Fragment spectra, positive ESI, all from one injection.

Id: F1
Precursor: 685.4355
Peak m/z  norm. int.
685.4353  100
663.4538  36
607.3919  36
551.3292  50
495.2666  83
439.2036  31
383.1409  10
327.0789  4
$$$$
Losses from the precursor: C6H6 to 607.3919. [M+Na]+ of C42H63O4P; best candidate, uncertain: Tris(2,4-di-tert-butylphenyl)phosphate, CC(C)(C)c1ccc(OP(=O)(Oc2ccc(C(C)(C)C)cc2C(C)(C)C)Oc2ccc(C(C)(C)C)cc2C(C)(C)C)c(C(C)(C)C)c1. Class: Organic phosphoric acids and derivatives. tR 7.6 min.
Chance of each structure for C42H63O4P [M+Na]+: Tris(2,4-di-tert-butylphenyl)phosphate, CC(C)(C)c1ccc(OP(=O)(Oc2ccc(C(C)(C)C)cc2C(C)(C)C)Oc2ccc(C(C)(C)C)cc2C(C)(C)C)c(C(C)(C)C)c1 63%; tris(3,5-ditert-butylphenyl) phosphate, CC(C)(C)c1cc(OP(=O)(Oc2cc(C(C)(C)C)cc(C(C)(C)C)c2)Oc2cc(C(C)(C)C)cc(C(C)(C)C)c2)cc(C(C)(C)C)c1 5%; not listed 32%

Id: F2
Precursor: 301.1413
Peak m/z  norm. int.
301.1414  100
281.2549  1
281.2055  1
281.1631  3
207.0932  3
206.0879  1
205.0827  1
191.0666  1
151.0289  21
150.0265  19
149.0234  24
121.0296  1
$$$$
C16H22NaO4+; most likely C16H22O4 as [M+Na]+. No structure assigned. tR 7.6 min.

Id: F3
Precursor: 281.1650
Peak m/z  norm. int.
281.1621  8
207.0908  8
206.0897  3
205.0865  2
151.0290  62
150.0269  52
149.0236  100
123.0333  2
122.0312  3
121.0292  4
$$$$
Ion formula probably C16H23O4+. The selected precursor is its M+2 isotope peak. tR 7.6 min.

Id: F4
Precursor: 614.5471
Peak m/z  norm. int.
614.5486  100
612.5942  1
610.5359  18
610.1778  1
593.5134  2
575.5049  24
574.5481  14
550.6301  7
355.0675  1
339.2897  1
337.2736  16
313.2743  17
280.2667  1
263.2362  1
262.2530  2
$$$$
Ion formula C38H73NNaO3+; adduct and structure open. A better scan would help confirm this. tR 7.5 min.

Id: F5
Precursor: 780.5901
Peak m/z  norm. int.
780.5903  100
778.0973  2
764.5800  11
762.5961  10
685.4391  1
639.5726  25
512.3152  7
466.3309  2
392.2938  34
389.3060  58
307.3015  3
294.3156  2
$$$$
Losses from the precursor: C2H8NO4P to 639.5726. Assigned ions: 639.5726 C43H75O3+, 512.3152 C27H47NO6P+, 389.3060 C25H41O3+. A weak lead: PE O-40:5, C45H82NO7P, [M+H]+. tR 7.6 min.

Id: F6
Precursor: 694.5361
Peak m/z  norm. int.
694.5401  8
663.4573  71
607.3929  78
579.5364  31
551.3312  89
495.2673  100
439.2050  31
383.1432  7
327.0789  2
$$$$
Ion formula probably C37H77NO8P+. A better scan would help confirm this. Some main peaks are unassigned, so the spectrum may be mixed. tR 7.6 min.

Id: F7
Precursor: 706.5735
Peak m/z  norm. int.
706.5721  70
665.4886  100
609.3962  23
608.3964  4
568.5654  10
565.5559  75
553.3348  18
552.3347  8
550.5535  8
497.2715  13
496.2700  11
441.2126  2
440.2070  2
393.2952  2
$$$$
Losses from the precursor: C2H8NO4P to 565.5559. Ion formula C39H81NO7P+; adduct and structure open. Some main peaks are unassigned, so the spectrum may be mixed. tR 7.6 min.

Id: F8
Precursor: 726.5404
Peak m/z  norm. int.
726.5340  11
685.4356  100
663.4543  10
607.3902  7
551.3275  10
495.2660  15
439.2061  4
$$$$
Ion formula probably C41H77NO7P+. A better scan would help confirm this. Some main peaks are unassigned, so the spectrum may be mixed. tR 7.6 min.

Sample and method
Sample origin: Mus musculus
Time: 1 year old
Method: QTOF positive mode
Sex: male
Material: retinal tissue
Project: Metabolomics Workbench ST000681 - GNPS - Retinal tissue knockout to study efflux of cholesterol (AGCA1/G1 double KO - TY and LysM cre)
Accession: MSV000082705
